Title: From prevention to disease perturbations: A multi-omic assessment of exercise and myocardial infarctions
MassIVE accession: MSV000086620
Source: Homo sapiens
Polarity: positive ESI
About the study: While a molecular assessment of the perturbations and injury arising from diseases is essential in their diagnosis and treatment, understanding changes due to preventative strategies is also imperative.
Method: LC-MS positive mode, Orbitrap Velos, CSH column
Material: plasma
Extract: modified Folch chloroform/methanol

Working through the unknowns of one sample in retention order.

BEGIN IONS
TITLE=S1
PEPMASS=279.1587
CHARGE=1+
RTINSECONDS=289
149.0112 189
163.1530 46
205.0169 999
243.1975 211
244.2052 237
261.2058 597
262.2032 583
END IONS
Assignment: Ion formula C16H23O4+; adduct and structure open. A better scan would help confirm this. Some main peaks are unassigned, so the spectrum may be mixed.

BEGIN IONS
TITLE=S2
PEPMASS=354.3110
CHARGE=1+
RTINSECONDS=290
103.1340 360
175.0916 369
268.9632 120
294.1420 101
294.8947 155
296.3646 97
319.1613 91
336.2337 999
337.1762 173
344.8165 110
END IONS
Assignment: Best ion formula, uncertain: C20H40N3O2+. A better scan would help confirm this. Some main peaks are unassigned, so the spectrum may be mixed.

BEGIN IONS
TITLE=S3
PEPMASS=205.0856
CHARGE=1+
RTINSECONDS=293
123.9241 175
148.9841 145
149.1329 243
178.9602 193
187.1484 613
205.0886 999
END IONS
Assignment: Best ion formula, uncertain: C12H13O3+.

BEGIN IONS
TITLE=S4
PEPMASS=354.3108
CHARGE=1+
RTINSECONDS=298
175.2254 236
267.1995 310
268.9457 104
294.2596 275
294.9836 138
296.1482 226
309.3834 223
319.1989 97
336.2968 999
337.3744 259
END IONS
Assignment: Best ion formula, uncertain: C20H40N3O2+. A better scan would help confirm this. Some main peaks are unassigned, so the spectrum may be mixed.

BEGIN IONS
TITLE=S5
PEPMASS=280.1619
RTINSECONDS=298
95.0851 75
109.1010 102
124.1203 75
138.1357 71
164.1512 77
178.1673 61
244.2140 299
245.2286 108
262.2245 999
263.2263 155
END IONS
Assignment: Fragments with one fitting formula: 109.1010 C8H13+, 95.0851 C7H11+.

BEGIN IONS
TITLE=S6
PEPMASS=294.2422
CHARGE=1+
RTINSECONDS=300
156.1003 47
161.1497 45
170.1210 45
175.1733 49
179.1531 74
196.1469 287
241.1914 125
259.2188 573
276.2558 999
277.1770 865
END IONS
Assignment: Best ion formula, uncertain: C18H32NO2+. A better scan would help confirm this. Some main peaks are unassigned, so the spectrum may be mixed.

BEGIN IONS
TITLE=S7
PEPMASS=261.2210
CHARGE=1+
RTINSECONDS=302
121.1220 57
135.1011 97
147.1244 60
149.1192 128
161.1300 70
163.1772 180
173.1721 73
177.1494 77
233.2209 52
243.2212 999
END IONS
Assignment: Best ion formula, uncertain: C18H29O+. A better scan would help confirm this. Some main peaks are unassigned, so the spectrum may be mixed.

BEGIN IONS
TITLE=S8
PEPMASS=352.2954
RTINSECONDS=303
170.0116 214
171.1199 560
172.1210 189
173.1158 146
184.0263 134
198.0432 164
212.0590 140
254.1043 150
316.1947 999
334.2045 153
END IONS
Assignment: Ion formula C20H38N3O2+; adduct and structure open. A better scan would help confirm this.

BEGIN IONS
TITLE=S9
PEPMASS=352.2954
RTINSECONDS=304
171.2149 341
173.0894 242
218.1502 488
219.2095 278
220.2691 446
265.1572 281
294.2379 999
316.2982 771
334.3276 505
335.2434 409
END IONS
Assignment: Ion formula C20H38N3O2+; adduct and structure open. A better scan would help confirm this. Some main peaks are unassigned, so the spectrum may be mixed.

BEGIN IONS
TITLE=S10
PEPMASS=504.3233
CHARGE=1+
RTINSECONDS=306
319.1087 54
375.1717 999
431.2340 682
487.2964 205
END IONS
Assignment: Best ion formula, uncertain: C29H47NO4P+. Estimated probability 0.59.
Chance of each structure for C29H43O4P [M+NH4]+: CC(C)(C)c1cc2c(c(C(C)(C)C)c1)OP(=O)(O)Oc1c(cc(C(C)(C)C)cc1C(C)(C)C)C2, p=47%; not listed, p=53%
Annotated peaks: 319.1087 C17H20O4P+; 375.1717 C21H28O4P+; 431.2340 C25H36O4P+; 487.2964 C29H44O4P+

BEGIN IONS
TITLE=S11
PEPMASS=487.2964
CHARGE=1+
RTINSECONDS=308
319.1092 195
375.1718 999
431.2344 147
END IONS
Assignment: Tentatively CC(C)(C)c1cc2c(c(C(C)(C)C)c1)OP(=O)(O)Oc1c(cc(C(C)(C)C)cc1C(C)(C)C)C2 (C29H43O4P, [M+H]+). Class: Organic phosphoric acids and derivatives. Estimated probability 0.54.
Chance of each structure for C29H43O4P [M+H]+: CC(C)(C)c1cc2c(c(C(C)(C)C)c1)OP(=O)(O)Oc1c(cc(C(C)(C)C)cc1C(C)(C)C)C2, p=54%; CC(C)(C)c1ccc2c(C(C)(C)C)c1Cc1c(C(C)(C)C)ccc(c1C(C)(C)C)OP(=O)(O)O2, p=4%; COP1(=O)Oc2c(cc(C(C)(C)C)cc2C(C)(C)C)-c2cc(C(C)(C)C)cc(C(C)(C)C)c2O1, p=4%; CC(C)(C)c1cc2c(c(C(C)(C)C)c1)Cc1c(cc(C(C)(C)C)cc1C(C)(C)C)OP(=O)(O)O2, p=4%; not listed, p=34%
Annotated peaks: 319.1092 C17H20O4P+; 375.1718 C21H28O4P+; 431.2344 C25H36O4P+

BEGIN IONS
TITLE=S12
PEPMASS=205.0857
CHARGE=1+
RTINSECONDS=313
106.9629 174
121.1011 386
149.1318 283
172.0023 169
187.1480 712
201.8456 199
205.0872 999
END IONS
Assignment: Best ion formula, uncertain: C12H13O3+. A better scan would help confirm this.

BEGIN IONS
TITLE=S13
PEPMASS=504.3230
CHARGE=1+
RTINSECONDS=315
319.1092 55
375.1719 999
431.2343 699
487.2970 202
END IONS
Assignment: Best ion formula, uncertain: C29H47NO4P+. Estimated probability 0.59.
Chance of each structure for C29H43O4P [M+NH4]+: CC(C)(C)c1cc2c(c(C(C)(C)C)c1)OP(=O)(O)Oc1c(cc(C(C)(C)C)cc1C(C)(C)C)C2, p=47%; not listed, p=53%
Annotated peaks: 319.1092 C17H20O4P+; 375.1719 C21H28O4P+; 431.2343 C25H36O4P+; 487.2970 C29H44O4P+

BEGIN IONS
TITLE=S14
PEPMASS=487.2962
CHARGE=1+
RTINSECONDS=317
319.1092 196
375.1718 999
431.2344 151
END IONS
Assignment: Tentatively CC(C)(C)c1cc2c(c(C(C)(C)C)c1)OP(=O)(O)Oc1c(cc(C(C)(C)C)cc1C(C)(C)C)C2 (C29H43O4P, [M+H]+). Class: Organic phosphoric acids and derivatives. Estimated probability 0.54.
Chance of each structure for C29H43O4P [M+H]+: CC(C)(C)c1cc2c(c(C(C)(C)C)c1)OP(=O)(O)Oc1c(cc(C(C)(C)C)cc1C(C)(C)C)C2, p=54%; CC(C)(C)c1ccc2c(C(C)(C)C)c1Cc1c(C(C)(C)C)ccc(c1C(C)(C)C)OP(=O)(O)O2, p=4%; COP1(=O)Oc2c(cc(C(C)(C)C)cc2C(C)(C)C)-c2cc(C(C)(C)C)cc(C(C)(C)C)c2O1, p=4%; CC(C)(C)c1cc2c(c(C(C)(C)C)c1)Cc1c(cc(C(C)(C)C)cc1C(C)(C)C)OP(=O)(O)O2, p=4%; not listed, p=34%
Annotated peaks: 319.1092 C17H20O4P+; 375.1718 C21H28O4P+; 431.2344 C25H36O4P+

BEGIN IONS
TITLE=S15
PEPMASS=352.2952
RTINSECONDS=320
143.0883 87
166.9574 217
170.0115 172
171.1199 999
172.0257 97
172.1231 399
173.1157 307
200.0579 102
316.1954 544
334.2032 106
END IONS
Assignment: Best ion formula, uncertain: C20H38N3O2+. A better scan would help confirm this.

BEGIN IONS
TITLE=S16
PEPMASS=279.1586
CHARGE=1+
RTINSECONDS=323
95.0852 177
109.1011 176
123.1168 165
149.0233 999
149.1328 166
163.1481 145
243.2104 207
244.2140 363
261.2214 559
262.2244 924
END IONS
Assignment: Likely formula C16H22O4 ([M+H]+, ion C16H23O4+). Class: Benzene and substituted derivatives. Estimated probability 0.84.
Chance of each structure for C16H22O4 [M+H]+: Dibutyl phthalate, CCCCOC(=O)c1ccccc1C(=O)OCCCC, p=14%; Diisobutyl phthalate, CC(C)COC(=O)c1ccccc1C(=O)OCC(C)C, p=11%; MEHP, CCCCC(CC)COC(=O)c1ccccc1C(=O)O, p=4%; Octyl hydrogen phthalate, CCCCCCCCOC(=O)c1ccccc1C(=O)O, p=3%; not listed, p=68%
Annotated peaks: 95.0852 C7H11+; 109.1011 C8H13+; 123.1168 C9H15+; 149.0233 C8H5O3+; 149.1328 C11H17+; 163.1481 C12H19+

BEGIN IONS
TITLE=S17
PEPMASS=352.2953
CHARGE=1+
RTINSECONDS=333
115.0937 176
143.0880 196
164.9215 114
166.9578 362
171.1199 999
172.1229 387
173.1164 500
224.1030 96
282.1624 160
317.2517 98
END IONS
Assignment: Best ion formula, uncertain: C20H38N3O2+. A better scan would help confirm this.

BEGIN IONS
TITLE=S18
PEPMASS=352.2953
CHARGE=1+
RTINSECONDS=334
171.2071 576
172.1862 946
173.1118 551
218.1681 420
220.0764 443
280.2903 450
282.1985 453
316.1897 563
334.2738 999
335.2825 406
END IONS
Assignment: Best ion formula, uncertain: C20H38N3O2+. A better scan would help confirm this. Some main peaks are unassigned, so the spectrum may be mixed.

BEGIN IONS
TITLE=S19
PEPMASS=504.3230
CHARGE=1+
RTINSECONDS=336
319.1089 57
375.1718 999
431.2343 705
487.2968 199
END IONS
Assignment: Best ion formula, uncertain: C29H47NO4P+. Estimated probability 0.59.
Chance of each structure for C29H43O4P [M+NH4]+: CC(C)(C)c1cc2c(c(C(C)(C)C)c1)OP(=O)(O)Oc1c(cc(C(C)(C)C)cc1C(C)(C)C)C2, p=47%; not listed, p=53%
Annotated peaks: 319.1089 C17H20O4P+; 375.1718 C21H28O4P+; 431.2343 C25H36O4P+; 487.2968 C29H44O4P+

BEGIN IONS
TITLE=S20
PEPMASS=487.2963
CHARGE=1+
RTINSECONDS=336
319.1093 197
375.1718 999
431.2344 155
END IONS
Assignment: Tentatively CC(C)(C)c1cc2c(c(C(C)(C)C)c1)OP(=O)(O)Oc1c(cc(C(C)(C)C)cc1C(C)(C)C)C2 (C29H43O4P, [M+H]+). Estimated probability 0.54.
Chance of each structure for C29H43O4P [M+H]+: CC(C)(C)c1cc2c(c(C(C)(C)C)c1)OP(=O)(O)Oc1c(cc(C(C)(C)C)cc1C(C)(C)C)C2, p=54%; CC(C)(C)c1ccc2c(C(C)(C)C)c1Cc1c(C(C)(C)C)ccc(c1C(C)(C)C)OP(=O)(O)O2, p=4%; COP1(=O)Oc2c(cc(C(C)(C)C)cc2C(C)(C)C)-c2cc(C(C)(C)C)cc(C(C)(C)C)c2O1, p=4%; CC(C)(C)c1cc2c(c(C(C)(C)C)c1)Cc1c(cc(C(C)(C)C)cc1C(C)(C)C)OP(=O)(O)O2, p=4%; not listed, p=34%
Annotated peaks: 319.1093 C17H20O4P+; 375.1718 C21H28O4P+; 431.2344 C25H36O4P+

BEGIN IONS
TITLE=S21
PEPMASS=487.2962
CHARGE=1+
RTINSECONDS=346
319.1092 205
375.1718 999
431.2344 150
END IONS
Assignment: Tentatively CC(C)(C)c1cc2c(c(C(C)(C)C)c1)OP(=O)(O)Oc1c(cc(C(C)(C)C)cc1C(C)(C)C)C2 (C29H43O4P, [M+H]+). Class: Organic phosphoric acids and derivatives. Estimated probability 0.54.
Chance of each structure for C29H43O4P [M+H]+: CC(C)(C)c1cc2c(c(C(C)(C)C)c1)OP(=O)(O)Oc1c(cc(C(C)(C)C)cc1C(C)(C)C)C2, p=54%; CC(C)(C)c1ccc2c(C(C)(C)C)c1Cc1c(C(C)(C)C)ccc(c1C(C)(C)C)OP(=O)(O)O2, p=4%; COP1(=O)Oc2c(cc(C(C)(C)C)cc2C(C)(C)C)-c2cc(C(C)(C)C)cc(C(C)(C)C)c2O1, p=4%; CC(C)(C)c1cc2c(c(C(C)(C)C)c1)Cc1c(cc(C(C)(C)C)cc1C(C)(C)C)OP(=O)(O)O2, p=4%; not listed, p=34%
Annotated peaks: 319.1092 C17H20O4P+; 375.1718 C21H28O4P+; 431.2344 C25H36O4P+

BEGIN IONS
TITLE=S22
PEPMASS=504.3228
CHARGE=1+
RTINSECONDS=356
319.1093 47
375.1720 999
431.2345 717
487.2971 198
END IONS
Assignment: Best ion formula, uncertain: C29H47NO4P+. Estimated probability 0.59.
Chance of each structure for C29H43O4P [M+NH4]+: CC(C)(C)c1cc2c(c(C(C)(C)C)c1)OP(=O)(O)Oc1c(cc(C(C)(C)C)cc1C(C)(C)C)C2, p=47%; not listed, p=53%
Annotated peaks: 319.1093 C17H20O4P+; 375.1720 C21H28O4P+; 431.2345 C25H36O4P+; 487.2971 C29H44O4P+

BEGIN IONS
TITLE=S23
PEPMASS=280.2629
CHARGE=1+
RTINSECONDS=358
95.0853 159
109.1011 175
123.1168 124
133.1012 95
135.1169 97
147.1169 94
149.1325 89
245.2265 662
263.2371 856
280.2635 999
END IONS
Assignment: A weak lead: FA 18:2 amide, C18H33NO, [M+H]+. Estimated probability 0.67.
Annotated peaks: 95.0853 C7H11+; 109.1011 C8H13+; 123.1168 C9H15+; 133.1012 C10H13+; 135.1169 C10H15+; 147.1169 C11H15+; 149.1325 C11H17+; 245.2265 C18H29+; 263.2371 C18H31O+; 280.2635 C18H34NO+ precursor

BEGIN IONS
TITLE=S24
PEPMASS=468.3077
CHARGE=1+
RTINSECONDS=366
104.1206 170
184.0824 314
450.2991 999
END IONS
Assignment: Best ion formula, uncertain: C22H47NO7P+. Class: Glycerophospholipids. Estimated probability 0.83.
Annotated peaks: 450.2991 C22H45NO6P+

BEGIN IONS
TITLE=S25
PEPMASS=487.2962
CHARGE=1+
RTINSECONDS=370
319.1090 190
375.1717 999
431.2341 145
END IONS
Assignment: Tentatively CC(C)(C)c1cc2c(c(C(C)(C)C)c1)OP(=O)(O)Oc1c(cc(C(C)(C)C)cc1C(C)(C)C)C2 (C29H43O4P, [M+H]+). Class: Organic phosphoric acids and derivatives. Estimated probability 0.53.
Chance of each structure for C29H43O4P [M+H]+: CC(C)(C)c1cc2c(c(C(C)(C)C)c1)OP(=O)(O)Oc1c(cc(C(C)(C)C)cc1C(C)(C)C)C2, p=53%; CC(C)(C)c1ccc2c(C(C)(C)C)c1Cc1c(C(C)(C)C)ccc(c1C(C)(C)C)OP(=O)(O)O2, p=4%; COP1(=O)Oc2c(cc(C(C)(C)C)cc2C(C)(C)C)-c2cc(C(C)(C)C)cc(C(C)(C)C)c2O1, p=4%; CC(C)(C)c1cc2c(c(C(C)(C)C)c1)Cc1c(cc(C(C)(C)C)cc1C(C)(C)C)OP(=O)(O)O2, p=4%; not listed, p=35%
Annotated peaks: 319.1090 C17H20O4P+; 375.1717 C21H28O4P+; 431.2341 C25H36O4P+

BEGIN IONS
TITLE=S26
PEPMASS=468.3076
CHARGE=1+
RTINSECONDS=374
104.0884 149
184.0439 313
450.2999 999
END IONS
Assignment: Ion formula C22H47NO7P+; adduct and structure open. A better scan would help confirm this.

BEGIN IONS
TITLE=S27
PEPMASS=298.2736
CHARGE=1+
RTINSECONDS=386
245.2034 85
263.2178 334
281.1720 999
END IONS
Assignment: Best ion formula, uncertain: C18H36NO2+. Some main peaks are unassigned, so the spectrum may be mixed.

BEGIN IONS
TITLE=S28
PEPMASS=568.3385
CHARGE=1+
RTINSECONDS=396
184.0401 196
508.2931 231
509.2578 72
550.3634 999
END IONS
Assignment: Ion formula C30H51NO7P+; adduct and structure open. A better scan would help confirm this. Some main peaks are unassigned, so the spectrum may be mixed.

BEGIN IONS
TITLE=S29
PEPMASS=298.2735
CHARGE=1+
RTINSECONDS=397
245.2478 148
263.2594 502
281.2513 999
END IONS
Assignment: Best ion formula, uncertain: C18H36NO2+.

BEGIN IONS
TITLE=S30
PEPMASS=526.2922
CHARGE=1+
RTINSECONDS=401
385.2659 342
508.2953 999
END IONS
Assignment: Ion formula C27H45NO7P+; adduct and structure open. A better scan would help confirm this.

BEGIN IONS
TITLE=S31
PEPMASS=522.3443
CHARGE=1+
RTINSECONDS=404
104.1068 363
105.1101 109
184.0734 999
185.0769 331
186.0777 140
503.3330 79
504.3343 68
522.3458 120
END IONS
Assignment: A weak lead: LPC 18:2, C26H50NO7P, [M+H]+. The selected precursor is its M+2 isotope peak. Estimated probability 0.66.

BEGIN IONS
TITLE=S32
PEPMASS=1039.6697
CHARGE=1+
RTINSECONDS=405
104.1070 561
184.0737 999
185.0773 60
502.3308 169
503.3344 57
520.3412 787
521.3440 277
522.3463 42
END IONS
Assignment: Best ion formula, uncertain: C52H101N2O14P2+. Class: Glycerophospholipids. Estimated probability 0.84.
Annotated peaks: 104.1070 C5H14NO+; 184.0737 C5H15NO4P+

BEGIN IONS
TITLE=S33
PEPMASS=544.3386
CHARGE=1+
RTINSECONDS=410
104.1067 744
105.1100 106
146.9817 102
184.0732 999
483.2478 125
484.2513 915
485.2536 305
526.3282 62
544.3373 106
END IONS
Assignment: Probably LPC 20:4, C28H50NO7P, as [M+H]+. Estimated probability 0.75.
Annotated peaks: 104.1067 C5H14NO+; 184.0732 C5H15NO4P+; 526.3282 C28H49NO6P+; 544.3373 C28H51NO7P+ precursor

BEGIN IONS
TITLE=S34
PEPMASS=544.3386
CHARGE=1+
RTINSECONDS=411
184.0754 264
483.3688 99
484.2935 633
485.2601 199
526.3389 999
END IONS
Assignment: Ion formula C28H51NO7P+; adduct and structure open. A better scan would help confirm this. Some main peaks are unassigned, so the spectrum may be mixed.
